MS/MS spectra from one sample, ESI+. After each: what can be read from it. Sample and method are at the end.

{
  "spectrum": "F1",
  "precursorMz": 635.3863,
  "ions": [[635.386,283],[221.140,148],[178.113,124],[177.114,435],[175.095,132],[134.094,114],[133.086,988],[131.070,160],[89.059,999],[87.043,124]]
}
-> [M+H]+ of C28H58O15, probably HO-PEG14-OH, OCCOCCOCCOCCOCCOCCOCCOCCOCCOCCOCCOCCOCCOCCO. Likely class: Organooxygen compounds. A better scan would help confirm this. RT = 2.3 min.
Peak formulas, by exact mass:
87.043 C4H7O2+
89.059 C4H9O2+ (piece *CCOCCO)
131.070 C6H11O3+
133.086 C6H13O3+ (piece *CCOCCOCCO)
635.386 precursor
Candidates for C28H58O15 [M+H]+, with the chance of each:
HO-PEG14-OH, OCCOCCOCCOCCOCCOCCOCCOCCOCCOCCOCCOCCOCCOCCO: 0.76
none of these: 0.24

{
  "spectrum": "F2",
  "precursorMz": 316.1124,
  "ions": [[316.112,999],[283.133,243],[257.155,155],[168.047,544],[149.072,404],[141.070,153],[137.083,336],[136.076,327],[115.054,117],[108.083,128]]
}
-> [M+H]+ of C16H17N3O2S; a weak lead is Omeprazole 4-desmethylthioether, COc1ccc2nc(SCc3[nH]cc(C)c(=O)c3C)[nH]c2c1 or something close to it. RT = 2.3 min.
Peak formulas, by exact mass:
115.054 C9H7+
136.076 C8H10NO+
137.083 C8H11NO+•
141.070 C11H9+
168.047 C8H10NOS+
283.133 C16H17N3O2+•
316.112 precursor
Candidates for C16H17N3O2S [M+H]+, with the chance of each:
Omeprazole 4-desmethylthioether, COc1ccc2nc(SCc3[nH]cc(C)c(=O)c3C)[nH]c2c1: 0.45
COc1ccc2nc(SCc3ncc(CO)cc3C)[nH]c2c1 (in silico): 0.04
none of these: 0.51

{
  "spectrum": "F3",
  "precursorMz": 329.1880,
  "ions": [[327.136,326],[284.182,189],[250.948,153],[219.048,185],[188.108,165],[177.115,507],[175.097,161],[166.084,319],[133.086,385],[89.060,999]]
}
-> By mass alone: 133.086 C6H13O3+, 89.060 C4H9O2+. Formula: undetermined. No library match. RT = 2.3 min

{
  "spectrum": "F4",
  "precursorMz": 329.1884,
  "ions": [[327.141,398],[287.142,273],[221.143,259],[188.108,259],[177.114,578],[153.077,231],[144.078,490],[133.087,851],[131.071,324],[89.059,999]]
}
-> Precursor loses C3H6 to 287.142. By mass alone: 89.059 C4H9O2+. Formula: undetermined. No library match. RT = 2.3 min

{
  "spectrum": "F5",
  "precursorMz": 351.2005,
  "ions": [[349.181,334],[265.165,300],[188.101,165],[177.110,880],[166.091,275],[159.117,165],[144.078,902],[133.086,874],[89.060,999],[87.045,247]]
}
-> Tentative composition C16H31O8+. A better scan would help confirm this. RT = 2.3 min.
Peak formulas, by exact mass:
87.045 C4H7O2+
89.060 C4H9O2+
133.086 C6H13O3+
159.117 C12H15+
265.165 C12H25O6+ (C4H6O2 lost)

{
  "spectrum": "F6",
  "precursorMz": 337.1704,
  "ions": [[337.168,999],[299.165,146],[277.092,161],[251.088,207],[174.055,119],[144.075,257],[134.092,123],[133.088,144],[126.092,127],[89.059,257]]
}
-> By mass alone: 126.092 C7H12NO+, 89.059 C4H9O2+. Formula: undetermined. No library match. RT = 2.3 min

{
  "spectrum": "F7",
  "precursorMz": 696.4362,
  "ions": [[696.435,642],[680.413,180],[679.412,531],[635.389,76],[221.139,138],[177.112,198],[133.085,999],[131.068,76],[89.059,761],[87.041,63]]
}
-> [M+NH4]+ of C30H62O16, probably HO-PEG15-OH, OCCOCCOCCOCCOCCOCCOCCOCCOCCOCCOCCOCCOCCOCCOCCO. A better scan would help confirm this. RT = 2.3 min.
Peak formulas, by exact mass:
89.059 C4H9O2+ (piece *CCOCCO)
133.085 C6H13O3+ (piece *CCOCCOCCO)
177.112 C8H17O4+ (piece *CCOCCOCCOCCO)
221.139 C10H21O5+ (piece *CCOCCOCCOCCOCCO)
679.412 C30H63O16+ (NH3 lost)
696.435 precursor
Candidates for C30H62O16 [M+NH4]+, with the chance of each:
HO-PEG15-OH, OCCOCCOCCOCCOCCOCCOCCOCCOCCOCCOCCOCCOCCOCCOCCO: 0.87
none of these: 0.13

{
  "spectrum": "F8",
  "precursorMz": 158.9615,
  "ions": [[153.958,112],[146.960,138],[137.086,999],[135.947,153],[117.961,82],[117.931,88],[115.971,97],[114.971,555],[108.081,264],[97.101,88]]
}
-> Likely inorganic or metal-containing ion. A better scan would help confirm this. RT = 2.3 min

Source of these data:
Source: Homo sapiens
MS platform: maXis
Material: feces (swab extract)
Method: RP C18 LC-MS/MS positive, maXis qTOF
Extract: 90% ethanol
Data set: AMG 500 antibiotics 09222016
Keywords: Fecal, American Gut, antibiotic
